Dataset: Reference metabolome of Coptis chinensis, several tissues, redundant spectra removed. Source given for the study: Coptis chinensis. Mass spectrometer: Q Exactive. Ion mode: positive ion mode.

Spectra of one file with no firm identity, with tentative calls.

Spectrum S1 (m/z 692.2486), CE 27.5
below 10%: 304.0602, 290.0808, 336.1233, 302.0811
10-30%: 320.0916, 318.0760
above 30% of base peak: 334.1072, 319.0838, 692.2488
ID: Ranked ion formulas (unconfirmed): C40H38NO10+ (score 0.54, explains 100%). If right, neutral C40H37NO10, [M+H]+. Assuming C40H38NO10+: main product ions: 336.1233 C20H18NO4+, 334.1072 C20H16NO4+, 320.0916 C19H14NO4+, 318.0760 C19H12NO4+, 304.0602 C18H10NO4+, 290.0808 C18H12NO3+.

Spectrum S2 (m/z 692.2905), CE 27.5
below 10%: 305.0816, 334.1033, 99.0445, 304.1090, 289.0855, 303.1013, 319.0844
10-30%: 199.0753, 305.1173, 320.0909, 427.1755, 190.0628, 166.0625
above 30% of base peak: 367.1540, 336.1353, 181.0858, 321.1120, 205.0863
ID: Ranked ion formulas (unconfirmed): C34H46NO14+ (score 0.50, explains 97%). Small ions: 99.0445 C5H7O2+.

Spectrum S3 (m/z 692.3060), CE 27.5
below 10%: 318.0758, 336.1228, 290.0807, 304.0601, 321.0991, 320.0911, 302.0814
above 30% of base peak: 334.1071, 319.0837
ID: Ranked ion formulas (unconfirmed): C38H46NO11+ (score 0.49, explains 100%).

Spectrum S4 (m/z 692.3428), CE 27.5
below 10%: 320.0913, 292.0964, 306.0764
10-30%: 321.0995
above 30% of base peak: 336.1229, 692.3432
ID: Ranked ion formulas (unconfirmed): C39H50NO10+ (score 0.44, explains 100%).

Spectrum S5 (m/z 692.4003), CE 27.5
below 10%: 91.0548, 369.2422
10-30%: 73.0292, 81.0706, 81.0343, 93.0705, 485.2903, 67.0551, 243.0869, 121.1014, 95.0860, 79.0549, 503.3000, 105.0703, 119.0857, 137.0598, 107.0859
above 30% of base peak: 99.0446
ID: Tentative composition C37H58NO11+.
Ranked candidates for C37H54O11 [M+NH4]+: 0.20 Reveromycin C, CC(C=CC(O)C(C)C=CC(=O)O)=CCC1OC2(CCC1C)CCC(CCC(C)C)(OC(=O)CCC(=O)O)C(C=CC(C)=CC(=O)O)O2 | 0.08 Reveromycin D, CCCCCC1(OC(=O)CCC(=O)O)CCC2(CCC(C)C(CC=C(C)C=CC(O)C(C)C=CC(=O)O)O2)OC1C=CC(C)=CC(=O)O | 0.06 CCCCCC1(OC(=O)CCC(=O)O)CC(C=CC(C)=CC(=O)O)OC2(CCC(C)C(CC=C(C)C=CC(O)C(C)C=CC(=O)O)O2)C1 | 0.04 CC(C=CC(O)C(C)C=CC(=O)O)=CCC1OC2(CCC1C)CC(CCC(C)C)(OC(=O)CCC(=O)O)CC(C=CC(C)=CC(=O)O)O2 | 0.03 CCCCC1(OC(=O)CCC(=O)O)CCC2(CCC(C)C(CC=C(C)C=CC(O)C(C)C=CC(=O)OC)O2)OC1C=CC(C)=CC(=O)O | 0.59 none of these
Peaks: 503.3000: C29H43O7+ (C8H15NO4 lost) | 485.2903: C29H41O6+ | 369.2422: C24H33O3+ | 243.0869: C11H15O6+ | 137.0598: C8H9O2+ | 121.1014: C9H13+ | 119.0857: C9H11+ | 107.0859: C8H11+ | 105.0703: C8H9+ | 99.0446: C5H7O2+ | 95.0860: C7H11+ | 93.0705: C7H9+ | 91.0548: C7H7+ | 81.0706: C6H9+ | 81.0343: C5H5O+ | 79.0549: C6H7+ | 73.0292: C3H5O2+ | 67.0551: C5H7+

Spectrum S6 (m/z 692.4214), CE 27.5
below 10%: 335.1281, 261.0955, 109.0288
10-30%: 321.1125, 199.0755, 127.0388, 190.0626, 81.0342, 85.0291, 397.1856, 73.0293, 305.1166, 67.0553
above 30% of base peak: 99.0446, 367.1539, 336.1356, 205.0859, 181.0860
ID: Tentative composition C34H62NO13+.
Peaks: 367.1539: C22H23O5+ | 336.1356: C21H20O4+• | 335.1281: C21H19O4+ | 321.1125: C20H17O4+ | 305.1166: C20H17O3+ | 205.0859: C12H13O3+ | 199.0755: C13H11O2+ | 190.0626: C11H10O3+• | 181.0860: C10H13O3+ | 127.0388: C6H7O3+ | 109.0288: C6H5O2+ | 99.0446: C5H7O2+ | 85.0291: C4H5O2+ | 81.0342: C5H5O+ | 73.0293: C3H5O2+

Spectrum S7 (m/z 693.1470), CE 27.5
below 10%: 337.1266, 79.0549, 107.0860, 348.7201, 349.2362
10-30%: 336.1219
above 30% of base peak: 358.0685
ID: Ranked ion formulas (unconfirmed): C31H33O16S+ (score 0.74, explains 87%). If right, neutral C31H32O16S, [M+H]+.

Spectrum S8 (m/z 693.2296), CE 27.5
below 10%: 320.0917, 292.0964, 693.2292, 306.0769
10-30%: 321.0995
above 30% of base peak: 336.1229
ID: Ranked ion formulas (unconfirmed): C35H37N2O13+ (score 0.23, explains 100%).

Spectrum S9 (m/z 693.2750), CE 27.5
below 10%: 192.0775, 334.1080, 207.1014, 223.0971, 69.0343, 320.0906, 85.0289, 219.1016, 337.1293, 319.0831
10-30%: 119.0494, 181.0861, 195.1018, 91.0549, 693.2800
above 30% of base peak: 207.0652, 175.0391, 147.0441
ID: Small ions: 91.0549 C7H7+, 85.0289 C4H5O2+.

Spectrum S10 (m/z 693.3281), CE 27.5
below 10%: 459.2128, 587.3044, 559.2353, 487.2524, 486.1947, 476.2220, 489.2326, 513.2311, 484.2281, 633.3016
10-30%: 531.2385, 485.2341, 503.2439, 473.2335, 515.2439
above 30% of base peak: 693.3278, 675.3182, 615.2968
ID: Ranked ion formulas (unconfirmed): C40H45N4O7+ (score 0.31, explains 94%). Neutral losses: H2O to 675.3182.

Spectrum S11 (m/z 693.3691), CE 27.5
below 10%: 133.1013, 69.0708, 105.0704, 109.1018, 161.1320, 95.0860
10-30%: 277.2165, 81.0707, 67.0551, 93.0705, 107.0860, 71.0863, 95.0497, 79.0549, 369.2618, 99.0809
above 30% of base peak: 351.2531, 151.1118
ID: Tentative composition C33H57O15+.
Peaks: 351.2531: C21H35O4+ | 277.2165: C18H29O2+ | 161.1320: C12H17+ | 151.1118: C10H15O+ | 133.1013: C10H13+ | 109.1018: C8H13+ | 107.0860: C8H11+ | 105.0704: C8H9+ | 99.0809: C6H11O+ | 95.0860: C7H11+ | 95.0497: C6H7O+ | 93.0705: C7H9+ | 81.0707: C6H9+ | 79.0549: C6H7+ | 71.0863: C5H11+ | 69.0708: C5H9+ | 67.0551: C5H7+

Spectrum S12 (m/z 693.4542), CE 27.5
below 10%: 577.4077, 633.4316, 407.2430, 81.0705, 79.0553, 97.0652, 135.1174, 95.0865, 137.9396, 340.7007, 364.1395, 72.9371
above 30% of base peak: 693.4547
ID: Small ions: 135.1174 C10H15+, 97.0652 C6H9O+, 81.0705 C6H9+.

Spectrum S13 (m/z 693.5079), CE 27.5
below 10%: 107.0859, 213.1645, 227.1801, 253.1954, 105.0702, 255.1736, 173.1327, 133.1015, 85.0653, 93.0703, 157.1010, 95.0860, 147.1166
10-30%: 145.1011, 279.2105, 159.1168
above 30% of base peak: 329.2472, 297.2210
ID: Tentative composition C44H69O6+.
Peaks: 329.2472: C22H33O2+ | 297.2210: C21H29O+ | 279.2105: C21H27+ | 255.1736: C18H23O+ | 253.1954: C19H25+ | 227.1801: C17H23+ | 213.1645: C16H21+ | 173.1327: C13H17+ | 159.1168: C12H15+ | 157.1010: C12H13+ | 147.1166: C11H15+ | 145.1011: C11H13+ | 133.1015: C10H13+ | 107.0859: C8H11+ | 105.0702: C8H9+ | 95.0860: C7H11+ | 93.0703: C7H9+ | 85.0653: C5H9O+

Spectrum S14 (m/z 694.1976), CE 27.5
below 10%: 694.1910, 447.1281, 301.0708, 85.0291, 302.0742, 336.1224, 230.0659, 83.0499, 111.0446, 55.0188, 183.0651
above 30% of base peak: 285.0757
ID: Tentative composition C31H36NO17+.
Peaks: 694.1910: precursor | 447.1281: C22H23O10+ | 336.1224: C20H18NO4+ | 301.0708: C16H13O6+ | 285.0757: C16H13O5+ | 230.0659: C9H12NO6+ | 111.0446: C6H7O2+ | 85.0291: C4H5O2+ | 83.0499: C5H7O+

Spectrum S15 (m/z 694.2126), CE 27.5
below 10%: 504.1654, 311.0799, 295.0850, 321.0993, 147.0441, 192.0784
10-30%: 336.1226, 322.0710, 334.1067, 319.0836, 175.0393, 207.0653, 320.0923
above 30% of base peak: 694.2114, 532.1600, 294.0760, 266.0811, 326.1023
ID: Ranked ion formulas (unconfirmed): C35H36NO14+ (score 0.51, explains 100%). Assuming C35H36NO14+: main product ions: 532.1600 C29H26NO9+, 504.1654 C28H26NO8+, 336.1226 C20H18NO4+, 334.1067 C20H16NO4+, 326.1023 C18H16NO5+, 322.0710 C18H12NO5+, 320.0923 C19H14NO4+, 294.0760 C17H12NO4+, 266.0811 C16H12NO3+, 207.0653 C11H11O4+, 175.0393 C10H7O3+, 147.0441 C9H7O2+. Neutral losses: C6H10O5 to 532.1600.

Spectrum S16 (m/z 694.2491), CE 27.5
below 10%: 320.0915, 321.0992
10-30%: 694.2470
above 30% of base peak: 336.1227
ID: Ranked ion formulas (unconfirmed): C36H40NO13+ (score 0.51, explains 100%). Assuming C36H40NO13+: assigned ions: 336.1227 C20H18NO4+, 320.0915 C19H14NO4+.

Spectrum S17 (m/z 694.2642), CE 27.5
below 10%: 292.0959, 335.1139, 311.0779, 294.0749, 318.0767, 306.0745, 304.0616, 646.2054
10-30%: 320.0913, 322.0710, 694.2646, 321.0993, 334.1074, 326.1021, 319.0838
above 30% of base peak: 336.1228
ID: Ranked ion formulas (unconfirmed): C40H40NO10+ (score 0.53, explains 96%). If right, neutral C40H39NO10, [M+H]+. Assuming C40H40NO10+: assigned ions: 336.1228 C20H18NO4+, 335.1139 C17H19O7+, 334.1074 C20H16NO4+, 326.1021 C18H16NO5+, 322.0710 C18H12NO5+, 320.0913 C19H14NO4+, 292.0959 C18H14NO3+.

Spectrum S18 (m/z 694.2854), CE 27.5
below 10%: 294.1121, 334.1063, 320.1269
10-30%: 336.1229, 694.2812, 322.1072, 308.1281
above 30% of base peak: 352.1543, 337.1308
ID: Ranked ion formulas (unconfirmed): C37H44NO12+ (score 0.50, explains 100%). Assuming C37H44NO12+: fragment formulas: 352.1543 C21H22NO4+, 336.1229 C20H18NO4+, 322.1072 C19H16NO4+, 308.1281 C19H18NO3+, 294.1121 C18H16NO3+.

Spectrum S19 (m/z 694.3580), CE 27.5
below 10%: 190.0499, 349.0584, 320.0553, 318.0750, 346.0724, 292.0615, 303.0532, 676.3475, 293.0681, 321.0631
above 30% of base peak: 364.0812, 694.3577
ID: Ranked ion formulas (unconfirmed): C39H52NO10+ (score 0.68, explains 97%). If right, neutral C39H51NO10, [M+H]+. Assuming C39H52NO10+: assigned ions: 364.0812 C20H14NO6+, 346.0724 C20H12NO5+, 320.0553 C18H10NO5+, 318.0750 C19H12NO4+, 190.0499 C10H8NO3+.

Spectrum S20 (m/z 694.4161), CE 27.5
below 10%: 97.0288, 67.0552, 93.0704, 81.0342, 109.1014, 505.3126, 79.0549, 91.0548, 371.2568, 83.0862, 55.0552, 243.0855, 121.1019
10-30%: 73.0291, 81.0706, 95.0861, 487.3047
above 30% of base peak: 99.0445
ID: Tentative composition C37H60NO11+.
Ranked candidates for C37H56O11 [M+NH4]+: 0.14 Actein, CC(=O)OC1CC23CC24CCC(OC2OCC(O)C(O)C2O)C(C)(C)C4CCC3C2(C)CC3OC4(CC(C)C3C12C)OC(O)C1(C)OC41 | 0.86 none of these
Peaks: 487.3047: C29H43O6+ | 371.2568: C24H35O3+ | 243.0855: C11H15O6+ | 121.1019: C9H13+ | 109.1014: C8H13+ | 99.0445: C5H7O2+ | 97.0288: C5H5O2+ | 95.0861: C7H11+ | 93.0704: C7H9+ | 91.0548: C7H7+ | 83.0862: C6H11+ | 81.0706: C6H9+ | 81.0342: C5H5O+ | 79.0549: C6H7+ | 73.0291: C3H5O2+ | 67.0552: C5H7+ | 55.0552: C4H7+

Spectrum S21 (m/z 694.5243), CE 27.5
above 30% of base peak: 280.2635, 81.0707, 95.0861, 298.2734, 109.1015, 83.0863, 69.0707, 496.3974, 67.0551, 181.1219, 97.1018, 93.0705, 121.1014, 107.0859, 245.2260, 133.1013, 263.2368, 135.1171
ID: Tentative composition C40H72NO8+.
Peaks: 298.2734: C18H36NO2+ | 280.2635: C18H34NO+ | 263.2368: C18H31O+ | 245.2260: C18H29+ | 181.1219: C11H17O2+ | 135.1171: C10H15+ | 133.1013: C10H13+ | 121.1014: C9H13+ | 109.1015: C8H13+ | 107.0859: C8H11+ | 97.1018: C7H13+ | 95.0861: C7H11+ | 93.0705: C7H9+ | 83.0863: C6H11+ | 81.0707: C6H9+ | 69.0707: C5H9+ | 67.0551: C5H7+

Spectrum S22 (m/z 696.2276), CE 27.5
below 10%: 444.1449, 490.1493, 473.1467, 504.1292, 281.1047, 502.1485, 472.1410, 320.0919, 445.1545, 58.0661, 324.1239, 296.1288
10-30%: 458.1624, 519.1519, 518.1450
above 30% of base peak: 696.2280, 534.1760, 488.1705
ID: Tentative composition C35H38NO14+.
Peaks: 696.2280: precursor | 534.1760: C29H28NO9+ (C6H10O5 lost) | 519.1519: C25H27O12+ (C10H11NO2 lost) | 518.1450: C28H24NO9+ (C7H14O5 lost) | 504.1292: C27H22NO9+ (C8H16O5 lost) | 502.1485: C28H24NO8+ (C7H14O6 lost) | 490.1493: C27H24NO8+ | 488.1705: C28H26NO7+ | 473.1467: C27H23NO7+• | 472.1410: C27H22NO7+ | 444.1449: C26H22NO6+ | 320.0919: C19H14NO4+ | 281.1047: C17H15NO3+•

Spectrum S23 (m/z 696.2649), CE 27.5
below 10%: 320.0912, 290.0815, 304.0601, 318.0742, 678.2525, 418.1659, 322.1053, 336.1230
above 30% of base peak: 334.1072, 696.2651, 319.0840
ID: Ranked ion formulas (unconfirmed): C36H42NO13+ (score 0.74, explains 100%). If right, neutral C36H41NO13, [M+H]+. Assuming C36H42NO13+: fragments: 334.1072 C20H16NO4+, 320.0912 C19H14NO4+, 304.0601 C18H10NO4+, 290.0815 C18H12NO3+.

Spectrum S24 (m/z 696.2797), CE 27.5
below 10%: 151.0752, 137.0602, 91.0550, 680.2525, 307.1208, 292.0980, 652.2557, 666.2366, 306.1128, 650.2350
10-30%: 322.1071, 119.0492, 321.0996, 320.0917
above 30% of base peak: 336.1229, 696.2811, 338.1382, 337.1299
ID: Ranked ion formulas (unconfirmed): C40H42NO10+ (score 0.51, explains 94%). If right, neutral C40H41NO10, [M+H]+. Assuming C40H42NO10+: peaks explained: 680.2525 C39H38NO10+, 652.2557 C38H38NO9+, 338.1382 C20H20NO4+, 336.1229 C20H18NO4+, 322.1071 C19H16NO4+, 320.0917 C19H14NO4+, 292.0980 C18H14NO3+, 151.0752 C9H11O2+, 137.0602 C8H9O2+, 119.0492 C8H7O+, 91.0550 C7H7+.

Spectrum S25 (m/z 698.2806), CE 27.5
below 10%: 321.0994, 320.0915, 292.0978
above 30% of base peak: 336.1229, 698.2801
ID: Ranked ion formulas (unconfirmed): C36H44NO13+ (score 0.47, explains 100%).
